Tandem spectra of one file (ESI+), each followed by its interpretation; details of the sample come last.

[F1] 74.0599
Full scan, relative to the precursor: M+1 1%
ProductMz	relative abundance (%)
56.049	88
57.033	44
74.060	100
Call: Ion C3H8NO+, likely [M+H]+ of C3H7NO; structure open. Estimated probability 0.92. RT = 553 s Collision energy 50.
Candidates for C3H7NO [M+H]+, with the chance of each: Aminoacetone, CC(=O)CN, p=23% | none of these, p=77%
Peak formulas, by exact mass: 74.060 C3H8NO+ (precursor) | 57.033 C3H5O+ loss of NH3 | 56.049 C3H6N+ loss of H2O

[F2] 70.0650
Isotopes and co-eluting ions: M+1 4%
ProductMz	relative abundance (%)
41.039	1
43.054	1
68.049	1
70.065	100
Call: Composition C4H8N+; not identified further. Possibly formed in the source. Estimated probability 0.99. RT = 548 s Collision energy 50.
Peak formulas, by exact mass: 70.065 C4H8N+ (precursor) | 43.054 C3H7+ loss of HCN | 41.039 C3H5+ loss of CH3N

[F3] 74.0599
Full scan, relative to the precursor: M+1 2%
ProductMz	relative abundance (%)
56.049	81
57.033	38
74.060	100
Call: Ion C3H8NO+, likely [M+H]+ of C3H7NO; structure open. Estimated probability 0.92. RT = 548 s Collision energy 50.
Candidates for C3H7NO [M+H]+, with the chance of each: Aminoacetone, CC(=O)CN, p=23% | none of these, p=77%
Peak formulas, by exact mass: 74.060 C3H8NO+ (precursor) | 57.033 C3H5O+ loss of NH3 | 56.049 C3H6N+ loss of H2O

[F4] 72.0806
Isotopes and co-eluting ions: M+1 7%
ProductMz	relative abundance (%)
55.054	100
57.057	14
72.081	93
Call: Composition C4H10N+; not identified further. Possibly formed in the source. Estimated probability 1.00. RT = 549 s Collision energy 50.
Peak formulas, by exact mass: 72.081 C4H10N+ (precursor) | 55.054 C4H7+ loss of NH3

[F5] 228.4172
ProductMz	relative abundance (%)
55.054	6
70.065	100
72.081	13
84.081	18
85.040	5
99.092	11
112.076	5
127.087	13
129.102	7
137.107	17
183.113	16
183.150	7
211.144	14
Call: No annotation. RT = 546 s Collision energy 50.

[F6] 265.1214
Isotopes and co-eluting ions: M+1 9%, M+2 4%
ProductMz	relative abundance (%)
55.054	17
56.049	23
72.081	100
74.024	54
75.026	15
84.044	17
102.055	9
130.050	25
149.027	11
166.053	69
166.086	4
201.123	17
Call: [M+H]+ of C10H20N2O4S; a weak lead is CC(C)C(N)C(=O)NC(CC[S+](C)[O-])C(=O)O or something close to it. Class: Carboxylic acids and derivatives. Estimated probability 0.65. RT = 553 s Collision energy 50.
Candidates for C10H20N2O4S [M+H]+, with the chance of each: CC(C)C(N)C(=O)NC(CC[S+](C)[O-])C(=O)O, p=65% | none of these, p=35%
Peak formulas, by exact mass: 201.123 C9H17N2O3+ loss of CH4OS | 166.086 C9H12NO2+ loss of CH9NO2S | 166.053 C5H12NO3S+ loss of C5H9NO | 149.027 C5H9O3S+ | 130.050 C5H8NO3+ | 102.055 C4H8NO2+ | 84.044 C4H6NO+ | 74.024 C2H4NO2+ | 72.081 C4H10N+ | 56.049 C3H6N+ | 55.054 C4H7+

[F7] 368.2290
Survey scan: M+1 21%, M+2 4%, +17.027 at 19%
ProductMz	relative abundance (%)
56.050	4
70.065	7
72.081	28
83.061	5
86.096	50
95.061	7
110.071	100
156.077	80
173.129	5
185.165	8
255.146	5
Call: Ion C17H30N5O4+, likely [M+H]+ of C17H29N5O4; structure open. Estimated probability 1.00. RT = 553 s Collision energy 50.
Candidates for C17H29N5O4 [M+H]+, with the chance of each: CCC(C)C(N)C(=O)NC(C(=O)NC(Cc1cnc[nH]1)C(=O)O)C(C)C, p=30% | CC(C)CC(N)C(=O)NC(C(=O)NC(Cc1cnc[nH]1)C(=O)O)C(C)C, p=3% | none of these, p=67%
Peak formulas, by exact mass: 255.146 C11H19N4O3+ | 185.165 C10H21N2O+ | 173.129 C8H17N2O2+ | 156.077 C6H10N3O2+ | 110.071 C5H8N3+ | 95.061 C5H7N2+ | 86.096 C5H12N+ | 83.061 C4H7N2+ | 72.081 C4H10N+ | 70.065 C4H8N+ | 56.050 C3H6N+

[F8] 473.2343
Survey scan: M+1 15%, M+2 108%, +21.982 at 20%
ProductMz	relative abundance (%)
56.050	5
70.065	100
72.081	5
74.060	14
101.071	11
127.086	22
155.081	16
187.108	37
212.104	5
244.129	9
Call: Best ion formula, uncertain: C19H33N6O8+. Class: Polypeptides. Estimated probability 0.85. RT = 547 s Collision energy 50.
Peak formulas, by exact mass: 244.129 C10H18N3O4+ | 212.104 C9H14N3O3+ | 187.108 C8H15N2O3+ | 155.081 C7H11N2O2+ | 127.086 C6H11N2O+ | 101.071 C4H9N2O+ | 74.060 C3H8NO+ | 72.081 C4H10N+ | 70.065 C4H8N+ | 56.050 C3H6N+

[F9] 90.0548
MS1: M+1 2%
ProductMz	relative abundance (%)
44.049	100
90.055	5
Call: Ion C3H8NO2+, likely [M+H]+ of C3H7NO2; structure open. Class: Carboxylic acids and derivatives. This scan alone may not settle the call. Estimated probability 0.92. RT = 549 s Collision energy 50.
Candidates for C3H7NO2 [M+H]+, with the chance of each: Alanine, CC(N)C(=O)O, p=46% | Sarcosine, CNCC(=O)O, p=12% | none of these, p=42%
Peak formulas, by exact mass: 90.055 C3H8NO2+ (precursor) | 44.049 C2H6N+ loss of CH2O2

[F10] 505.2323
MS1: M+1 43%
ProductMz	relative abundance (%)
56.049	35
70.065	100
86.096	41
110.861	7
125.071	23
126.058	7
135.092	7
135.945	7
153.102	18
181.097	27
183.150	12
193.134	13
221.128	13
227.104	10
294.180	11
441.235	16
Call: Best ion formula, uncertain: C21H37N4O8S+. Estimated probability 0.68. RT = 547 s Collision energy 50.
Peak formulas, by exact mass: 441.235 C20H33N4O7+ loss of CH4OS | 294.180 C15H24N3O3+ | 221.128 C12H17N2O2+ | 193.134 C11H17N2O+ | 183.150 C10H19N2O+ | 181.097 C9H13N2O2+ | 153.102 C8H13N2O+ | 135.092 C8H11N2+ | 125.071 C6H9N2O+ | 86.096 C5H12N+ | 70.065 C4H8N+ | 56.049 C3H6N+

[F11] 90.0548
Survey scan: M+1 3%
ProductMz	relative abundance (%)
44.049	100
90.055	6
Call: Ion C3H8NO2+, likely [M+H]+ of C3H7NO2; structure open. Class: Carboxylic acids and derivatives. This scan alone may not settle the call. Estimated probability 0.92. RT = 553 s Collision energy 50.
Candidates for C3H7NO2 [M+H]+, with the chance of each: Alanine, CC(N)C(=O)O, p=46% | Sarcosine, CNCC(=O)O, p=12% | none of these, p=42%
Peak formulas, by exact mass: 90.055 C3H8NO2+ (precursor) | 44.049 C2H6N+ loss of CH2O2

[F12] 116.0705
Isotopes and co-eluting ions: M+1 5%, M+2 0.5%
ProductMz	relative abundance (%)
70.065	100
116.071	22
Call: Ion C5H10NO2+, likely [M+H]+ of C5H9NO2; structure open. Class: Carboxylic acids and derivatives. This scan alone may not settle the call. Estimated probability 0.81. RT = 552 s Collision energy 50.
Candidates for C5H9NO2 [M+H]+, with the chance of each: Proline, O=C(O)C1CCCN1, p=33% | none of these, p=67%
Peak formulas, by exact mass: 116.071 C5H10NO2+ (precursor) | 70.065 C4H8N+ loss of CH2O2

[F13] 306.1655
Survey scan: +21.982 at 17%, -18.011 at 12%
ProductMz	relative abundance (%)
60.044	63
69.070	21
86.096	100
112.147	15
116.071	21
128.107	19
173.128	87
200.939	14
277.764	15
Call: Ion C12H24N3O6+, likely [M+H]+ of C12H23N3O6; structure open. Class: Polypeptides. Estimated probability 0.98. RT = 551 s Collision energy 50.
Candidates for C12H23N3O6 [M+H]+, with the chance of each: Ser-Leu-Ser, CC(C)CC(NC(=O)C(N)CO)C(=O)NC(CO)C(=O)O, p=12% | none of these, p=88%
Peak formulas, by exact mass: 173.128 C8H17N2O2+ | 128.107 C7H14NO+ | 116.071 C5H10NO2+ | 86.096 C5H12N+ | 69.070 C5H9+ | 60.044 C2H6NO+

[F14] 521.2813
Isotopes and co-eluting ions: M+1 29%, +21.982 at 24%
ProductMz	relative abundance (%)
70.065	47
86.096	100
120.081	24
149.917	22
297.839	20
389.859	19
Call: [2M+H]+ of C11H20N2O5; a weak lead is Leu-Glu, CC(C)CC(N)C(=O)NC(CCC(=O)O)C(=O)O or something close to it. Another ion of the same compound would help confirm this. Estimated probability 0.67. RT = 552 s Collision energy 50.
Peak formulas, by exact mass: 120.081 C8H10N+ | 86.096 C5H12N+ | 70.065 C4H8N+

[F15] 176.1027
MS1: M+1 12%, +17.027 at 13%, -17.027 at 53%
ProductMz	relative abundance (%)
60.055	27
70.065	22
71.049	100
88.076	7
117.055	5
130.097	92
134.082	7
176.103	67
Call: Tentatively 5-Guanidino-2-hydroxypentanoic acid, N=C(N)NCCCC(O)C(=O)O (C6H13N3O3, [M+H]+). Estimated probability 0.63. RT = 554 s Collision energy 50.
Candidates for C6H13N3O3 [M+H]+, with the chance of each: 5-Guanidino-2-hydroxypentanoic acid, N=C(N)NCCCC(O)C(=O)O, p=63% | none of these, p=37%
Peak formulas, by exact mass: 176.103 C6H14N3O3+ (precursor) | 134.082 C5H12NO3+ loss of CH2N2 | 130.097 C5H12N3O+ loss of CH2O2 | 117.055 C5H9O3+ loss of CH5N3 | 88.076 C4H10NO+ loss of C2H4N2O2 | 71.049 C4H7O+ | 70.065 C4H8N+

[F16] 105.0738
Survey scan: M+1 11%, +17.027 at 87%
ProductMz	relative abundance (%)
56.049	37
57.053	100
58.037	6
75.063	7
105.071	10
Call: Composition C4H10NO2+; not identified further. What was isolated is the M+1 isotope of that ion. RT = 547 s Collision energy 50.

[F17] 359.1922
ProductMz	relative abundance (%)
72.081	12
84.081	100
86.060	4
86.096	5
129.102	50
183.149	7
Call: Ion C15H27N4O6+, likely [M+H]+ of C15H26N4O6; structure open. Estimated probability 0.71. The spectrum may be mixed. RT = 549 s Collision energy 50.
Peak formulas, by exact mass: 183.149 C10H19N2O+ | 129.102 C6H13N2O+ | 86.096 C5H12N+ | 86.060 C4H8NO+ | 84.081 C5H10N+ | 72.081 C4H10N+

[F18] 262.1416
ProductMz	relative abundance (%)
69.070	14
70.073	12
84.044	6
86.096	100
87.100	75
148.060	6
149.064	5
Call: Low-mass fragments fit 86.096 C5H12N+, 84.044 C4H6NO+, 69.070 C5H9+. Possible markers: 86.096 (leucine or isoleucine immonium). The spectrum may be mixed. RT = 554 s Collision energy 50.

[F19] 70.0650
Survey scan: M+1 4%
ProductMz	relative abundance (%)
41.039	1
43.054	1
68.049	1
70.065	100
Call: Composition C4H8N+; not identified further. Possibly formed in the source. Estimated probability 0.99. RT = 553 s Collision energy 50.
Peak formulas, by exact mass: 70.065 C4H8N+ (precursor) | 43.054 C3H7+ loss of HCN | 41.039 C3H5+ loss of CH3N

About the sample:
MS platform: Thermo Orbitrap Exploris 240
Run type: pooled QC
Sample metadata: material: Bacterial cells
Project: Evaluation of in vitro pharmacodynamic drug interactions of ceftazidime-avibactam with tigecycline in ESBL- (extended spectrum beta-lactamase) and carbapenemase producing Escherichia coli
